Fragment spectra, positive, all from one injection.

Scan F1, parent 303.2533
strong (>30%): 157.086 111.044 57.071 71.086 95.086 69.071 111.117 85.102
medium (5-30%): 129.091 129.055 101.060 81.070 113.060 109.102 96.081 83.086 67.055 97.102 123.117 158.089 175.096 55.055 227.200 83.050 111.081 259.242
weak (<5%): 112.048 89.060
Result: Fragments with one fitting formula: 111.117 C8H15+, 101.060 C5H9O2+, 97.102 C7H13+, 96.081 C6H10N+, 95.086 C7H11+, 85.102 C6H13+, 83.086 C6H11+, 83.050 C5H7O+, 81.070 C6H9+, 71.086 C5H11+, 69.071 C5H9+, 67.055 C5H7+, 57.071 C4H9+, 55.055 C4H7+. No formula scored well. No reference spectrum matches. tR 32.7 min.

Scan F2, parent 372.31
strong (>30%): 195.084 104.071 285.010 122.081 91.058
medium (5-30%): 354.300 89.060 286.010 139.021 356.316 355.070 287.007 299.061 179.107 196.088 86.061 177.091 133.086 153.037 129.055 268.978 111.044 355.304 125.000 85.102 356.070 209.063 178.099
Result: Fragments with one fitting formula: 122.081 C4H12NO3+, 111.044 C6H7O2+, 104.071 C4H10NO2+, 89.060 C4H9O2+, 86.061 C4H8NO+, 85.102 C6H13+. No formula scored well. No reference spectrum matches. tR 32.8 min.

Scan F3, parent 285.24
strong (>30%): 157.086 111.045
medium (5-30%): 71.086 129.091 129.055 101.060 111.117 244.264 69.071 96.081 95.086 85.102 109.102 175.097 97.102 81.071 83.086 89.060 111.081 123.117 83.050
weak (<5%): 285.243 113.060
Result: Fragments with one fitting formula: 85.102 C6H13+, 83.086 C6H11+, 83.050 C5H7O+, 81.071 C6H9+, 71.086 C5H11+, 69.071 C5H9+. No formula scored well. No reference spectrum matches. tR 32.8 min.

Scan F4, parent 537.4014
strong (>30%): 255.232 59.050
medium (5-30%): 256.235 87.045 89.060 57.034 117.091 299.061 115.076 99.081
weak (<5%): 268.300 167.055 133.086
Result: Fragments with one fitting formula: 117.091 C6H13O2+, 115.076 C6H11O2+, 99.081 C6H11O+, 89.060 C4H9O2+, 87.045 C4H7O2+, 59.050 C3H7O+, 57.034 C3H5O+. No formula scored well. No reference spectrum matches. tR 32.7 min.

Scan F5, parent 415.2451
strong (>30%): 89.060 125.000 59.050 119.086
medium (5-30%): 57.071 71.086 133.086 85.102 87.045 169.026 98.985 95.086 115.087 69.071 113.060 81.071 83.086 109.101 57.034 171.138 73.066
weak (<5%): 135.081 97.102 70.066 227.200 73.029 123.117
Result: Fragments with one fitting formula: 119.086 C9H11+, 115.087 C5H11N2O+, 113.060 C6H9O2+, 109.101 C8H13+, 95.086 C7H11+, 89.060 C4H9O2+, 87.045 C4H7O2+, 85.102 C6H13+, 83.086 C6H11+, 81.071 C6H9+, 73.066 C4H9O+, 71.086 C5H11+, 69.071 C5H9+, 59.050 C3H7O+, 57.071 C4H9+, 57.034 C3H5O+. No formula scored well. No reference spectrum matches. tR 32.9 min.

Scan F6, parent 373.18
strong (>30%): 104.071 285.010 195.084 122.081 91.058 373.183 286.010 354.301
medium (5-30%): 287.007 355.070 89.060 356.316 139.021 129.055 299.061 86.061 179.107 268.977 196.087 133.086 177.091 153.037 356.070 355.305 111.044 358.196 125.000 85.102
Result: Fragments with one fitting formula: 122.081 C4H12NO3+, 111.044 C6H7O2+, 104.071 C4H10NO2+, 89.060 C4H9O2+, 86.061 C4H8NO+, 85.102 C6H13+. No formula scored well. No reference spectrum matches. tR 32.8 min.

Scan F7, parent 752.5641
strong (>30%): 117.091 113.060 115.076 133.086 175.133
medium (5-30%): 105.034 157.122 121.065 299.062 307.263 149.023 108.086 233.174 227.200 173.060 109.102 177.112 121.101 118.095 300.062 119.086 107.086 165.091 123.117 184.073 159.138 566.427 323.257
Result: Fragments with one fitting formula: 123.117 C9H15+, 121.101 C9H13+, 121.065 C8H9O+, 119.086 C9H11+, 117.091 C6H13O2+, 115.076 C6H11O2+, 113.060 C6H9O2+, 109.102 C8H13+, 107.086 C8H11+. No formula scored well. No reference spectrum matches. tR 32.2 min.

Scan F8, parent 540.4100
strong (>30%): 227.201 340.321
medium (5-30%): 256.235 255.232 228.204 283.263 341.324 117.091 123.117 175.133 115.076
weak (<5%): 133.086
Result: Fragments with one fitting formula: 123.117 C9H15+, 117.091 C6H13O2+, 115.076 C6H11O2+. No formula scored well. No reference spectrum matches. tR 32.9 min.

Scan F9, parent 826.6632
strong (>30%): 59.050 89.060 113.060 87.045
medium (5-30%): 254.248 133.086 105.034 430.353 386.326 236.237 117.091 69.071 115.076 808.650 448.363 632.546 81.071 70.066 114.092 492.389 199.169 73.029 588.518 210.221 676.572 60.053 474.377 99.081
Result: Fragments with one fitting formula: 117.091 C6H13O2+, 115.076 C6H11O2+, 114.092 C6H12NO+, 113.060 C6H9O2+, 99.081 C6H11O+, 89.060 C4H9O2+, 87.045 C4H7O2+, 81.071 C6H9+, 73.029 C3H5O2+, 70.066 C4H8N+, 69.071 C5H9+, 59.050 C3H7O+. No formula scored well. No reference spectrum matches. tR 32.6 min.

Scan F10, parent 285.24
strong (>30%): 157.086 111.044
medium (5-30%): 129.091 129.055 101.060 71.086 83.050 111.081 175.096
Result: Fragments with one fitting formula: 83.050 C5H7O+, 71.086 C5H11+. No formula scored well. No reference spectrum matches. tR 32.3 min.

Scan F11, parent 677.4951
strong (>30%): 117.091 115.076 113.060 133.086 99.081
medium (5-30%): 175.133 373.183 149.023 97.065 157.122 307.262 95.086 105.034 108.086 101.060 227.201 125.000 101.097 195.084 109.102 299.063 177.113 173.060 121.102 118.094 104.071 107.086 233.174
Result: Fragments with one fitting formula: 121.102 C9H13+, 117.091 C6H13O2+, 115.076 C6H11O2+, 113.060 C6H9O2+, 109.102 C8H13+, 107.086 C8H11+, 104.071 C4H10NO2+, 101.097 C6H13O+, 101.060 C5H9O2+, 99.081 C6H11O+, 97.065 C6H9O+, 95.086 C7H11+. No formula scored well. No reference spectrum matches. tR 32.2 min.

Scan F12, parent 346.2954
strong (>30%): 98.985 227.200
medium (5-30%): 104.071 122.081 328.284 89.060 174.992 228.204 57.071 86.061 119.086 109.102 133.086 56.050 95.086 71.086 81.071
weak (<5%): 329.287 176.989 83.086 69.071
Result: Fragments with one fitting formula: 122.081 C4H12NO3+, 119.086 C9H11+, 109.102 C8H13+, 104.071 C4H10NO2+, 95.086 C7H11+, 89.060 C4H9O2+, 86.061 C4H8NO+, 81.071 C6H9+, 71.086 C5H11+, 57.071 C4H9+, 56.050 C3H6N+. No formula scored well. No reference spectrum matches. tR 32.2 min.

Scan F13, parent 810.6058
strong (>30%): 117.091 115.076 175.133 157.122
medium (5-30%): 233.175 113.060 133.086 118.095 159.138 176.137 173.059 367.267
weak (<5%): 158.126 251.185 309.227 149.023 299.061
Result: Fragments with one fitting formula: 117.091 C6H13O2+, 115.076 C6H11O2+, 113.060 C6H9O2+. No formula scored well. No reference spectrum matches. tR 32.2 min.

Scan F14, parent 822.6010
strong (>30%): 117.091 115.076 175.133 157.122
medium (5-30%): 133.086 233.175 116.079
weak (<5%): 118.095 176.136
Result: Fragments with one fitting formula: 117.091 C6H13O2+, 115.076 C6H11O2+. No formula scored well. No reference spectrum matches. tR 32.7 min.

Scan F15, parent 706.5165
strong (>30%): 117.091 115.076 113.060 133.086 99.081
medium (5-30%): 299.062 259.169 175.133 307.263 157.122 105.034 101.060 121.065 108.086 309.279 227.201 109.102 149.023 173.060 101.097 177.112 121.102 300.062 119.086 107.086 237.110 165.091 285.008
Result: Fragments with one fitting formula: 121.102 C9H13+, 121.065 C8H9O+, 119.086 C9H11+, 117.091 C6H13O2+, 115.076 C6H11O2+, 113.060 C6H9O2+, 109.102 C8H13+, 107.086 C8H11+, 101.097 C6H13O+, 101.060 C5H9O2+, 99.081 C6H11O+. No formula scored well. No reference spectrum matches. tR 33.0 min.

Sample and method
Organism or sample type: Theonella swinhoei
Acquired on: Q Exactive
Preparation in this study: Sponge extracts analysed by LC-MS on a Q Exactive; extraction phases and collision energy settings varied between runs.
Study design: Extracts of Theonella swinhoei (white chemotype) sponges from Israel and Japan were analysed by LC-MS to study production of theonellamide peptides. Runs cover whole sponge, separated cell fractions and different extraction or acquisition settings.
Dataset: Theonella swinhoei (white chemotype)
